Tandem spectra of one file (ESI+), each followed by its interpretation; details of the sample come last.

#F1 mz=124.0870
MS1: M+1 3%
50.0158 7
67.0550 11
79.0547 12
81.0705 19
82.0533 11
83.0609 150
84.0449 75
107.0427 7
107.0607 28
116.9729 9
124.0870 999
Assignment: Best ion formula, uncertain: C6H10N3+. RT 14.7 min. Collision energy 55.
Annotated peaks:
- 67.0550 = C5H7+
- 83.0609 = C4H7N2+
- 107.0607 = C6H7N2+
- 124.0870 = precursor

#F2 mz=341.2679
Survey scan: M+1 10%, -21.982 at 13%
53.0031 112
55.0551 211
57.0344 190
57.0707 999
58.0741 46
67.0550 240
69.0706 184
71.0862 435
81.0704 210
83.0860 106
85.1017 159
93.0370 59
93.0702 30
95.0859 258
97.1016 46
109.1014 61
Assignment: Best ion formula, uncertain: C20H37O4+. The call may need more than this one scan. RT 14.8 min. Collision energy 55.
Annotated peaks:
- 53.0031 = C3HO+
- 55.0551 = C4H7+
- 57.0344 = C3H5O+
- 57.0707 = C4H9+
- 67.0550 = C5H7+
- 69.0706 = C5H9+
- 71.0862 = C5H11+
- 81.0704 = C6H9+
- 83.0860 = C6H11+
- 85.1017 = C6H13+
- 95.0859 = C7H11+
- 97.1016 = C7H13+
- 109.1014 = C8H13+

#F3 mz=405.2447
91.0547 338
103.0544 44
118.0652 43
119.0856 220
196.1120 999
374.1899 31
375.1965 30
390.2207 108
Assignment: Low-mass fragments fit 119.0856 C9H11+, 91.0547 C7H7+. Often a marker: 91.0547 (benzyl or tropylium); isomers are possible. No confident formula. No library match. RT 14.8 min. Collision energy 55.

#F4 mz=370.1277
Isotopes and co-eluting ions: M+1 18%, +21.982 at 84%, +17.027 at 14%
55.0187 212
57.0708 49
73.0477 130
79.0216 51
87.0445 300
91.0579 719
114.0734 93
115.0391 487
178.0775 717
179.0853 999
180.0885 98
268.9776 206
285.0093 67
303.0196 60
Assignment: Low-mass fragments fit 115.0391 C5H7O3+, 87.0445 C4H7O2+. No confident formula. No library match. RT 14.9 min. Collision energy 55.

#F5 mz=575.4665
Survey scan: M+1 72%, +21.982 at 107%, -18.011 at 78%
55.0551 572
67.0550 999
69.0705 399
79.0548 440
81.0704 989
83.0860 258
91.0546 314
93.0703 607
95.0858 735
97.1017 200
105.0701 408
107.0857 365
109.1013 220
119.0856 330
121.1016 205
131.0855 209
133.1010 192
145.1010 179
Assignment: Best ion formula, uncertain: C36H63O5+. RT 15.5 min. Collision energy 55.
Annotated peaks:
- 55.0551 = C4H7+
- 67.0550 = C5H7+
- 69.0705 = C5H9+
- 79.0548 = C6H7+
- 81.0704 = C6H9+
- 83.0860 = C6H11+
- 91.0546 = C7H7+
- 93.0703 = C7H9+
- 95.0858 = C7H11+
- 97.1017 = C7H13+
- 105.0701 = C8H9+
- 107.0857 = C8H11+
- 109.1013 = C8H13+
- 119.0856 = C9H11+
- 121.1016 = C9H13+
- 131.0855 = C10H11+
- 133.1010 = C10H13+
- 145.1010 = C11H13+

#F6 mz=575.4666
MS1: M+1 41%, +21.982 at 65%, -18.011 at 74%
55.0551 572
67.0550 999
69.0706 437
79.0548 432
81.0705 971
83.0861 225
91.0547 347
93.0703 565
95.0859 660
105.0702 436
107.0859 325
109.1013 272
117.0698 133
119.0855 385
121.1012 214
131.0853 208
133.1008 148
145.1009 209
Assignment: Best ion formula, uncertain: C36H63O5+. RT 16.0 min. Collision energy 55.
Annotated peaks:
- 55.0551 = C4H7+
- 67.0550 = C5H7+
- 69.0706 = C5H9+
- 79.0548 = C6H7+
- 81.0705 = C6H9+
- 83.0861 = C6H11+
- 91.0547 = C7H7+
- 93.0703 = C7H9+
- 95.0859 = C7H11+
- 105.0702 = C8H9+
- 107.0859 = C8H11+
- 109.1013 = C8H13+
- 117.0698 = C9H9+
- 119.0855 = C9H11+
- 121.1012 = C9H13+
- 131.0853 = C10H11+
- 133.1008 = C10H13+
- 145.1009 = C11H13+

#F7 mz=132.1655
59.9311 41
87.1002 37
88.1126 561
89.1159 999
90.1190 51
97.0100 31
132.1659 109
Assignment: Best ion formula, uncertain: C8H20N+. The selected precursor is its M+2 isotope peak. RT 16.5 min. Collision energy 55.

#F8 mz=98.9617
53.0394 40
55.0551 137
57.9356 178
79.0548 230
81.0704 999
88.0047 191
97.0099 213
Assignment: No confident formula. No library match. The spectrum may be mixed. RT 16.5 min. Collision energy 55.

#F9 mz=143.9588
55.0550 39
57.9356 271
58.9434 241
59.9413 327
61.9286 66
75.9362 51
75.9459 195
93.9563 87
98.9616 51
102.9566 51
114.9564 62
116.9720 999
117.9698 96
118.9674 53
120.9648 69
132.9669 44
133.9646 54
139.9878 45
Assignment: Likely inorganic or metal-containing ion. RT 16.5 min. Collision energy 55.

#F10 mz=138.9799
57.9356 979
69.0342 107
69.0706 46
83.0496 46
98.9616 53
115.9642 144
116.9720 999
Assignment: Likely inorganic or metal-containing ion. RT 16.5 min. Collision energy 55.

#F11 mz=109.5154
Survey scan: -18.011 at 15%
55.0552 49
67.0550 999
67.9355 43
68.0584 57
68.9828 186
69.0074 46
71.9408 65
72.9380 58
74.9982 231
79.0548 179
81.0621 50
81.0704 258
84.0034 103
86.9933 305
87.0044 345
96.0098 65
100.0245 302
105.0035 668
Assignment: No confident formula. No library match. RT 16.6 min. Collision energy 55.

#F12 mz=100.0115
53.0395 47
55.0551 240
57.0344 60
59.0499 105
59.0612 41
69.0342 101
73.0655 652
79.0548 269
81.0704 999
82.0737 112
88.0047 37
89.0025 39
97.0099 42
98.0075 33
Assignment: No confident formula. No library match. The spectrum may be mixed. RT 16.8 min. Collision energy 55.

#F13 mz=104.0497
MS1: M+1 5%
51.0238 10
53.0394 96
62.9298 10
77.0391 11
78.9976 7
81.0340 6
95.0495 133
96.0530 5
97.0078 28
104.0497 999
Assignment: Composition C7H6N+; not identified further. RT 17.0 min. Collision energy 55.

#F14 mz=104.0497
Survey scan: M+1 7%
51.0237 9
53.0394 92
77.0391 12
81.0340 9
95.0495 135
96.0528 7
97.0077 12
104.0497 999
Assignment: Composition C7H6N+; not identified further. RT 17.4 min. Collision energy 55.

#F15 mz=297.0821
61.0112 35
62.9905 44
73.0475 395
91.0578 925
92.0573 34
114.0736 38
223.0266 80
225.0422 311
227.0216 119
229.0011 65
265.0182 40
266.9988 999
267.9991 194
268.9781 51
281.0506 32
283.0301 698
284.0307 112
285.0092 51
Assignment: Likely siloxane background ion. RT 17.5 min. Collision energy 55.

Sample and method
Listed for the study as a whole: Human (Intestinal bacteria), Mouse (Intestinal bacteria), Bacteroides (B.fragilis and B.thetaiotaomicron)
MS platform: Thermo Q-Exactive HF
Run details: treatment: 13C-labelled inulin tracer; time: 24 h; material: microbial cells; method: Fmoc-derivatization-LC-HRMS; sample source: Human feces
Data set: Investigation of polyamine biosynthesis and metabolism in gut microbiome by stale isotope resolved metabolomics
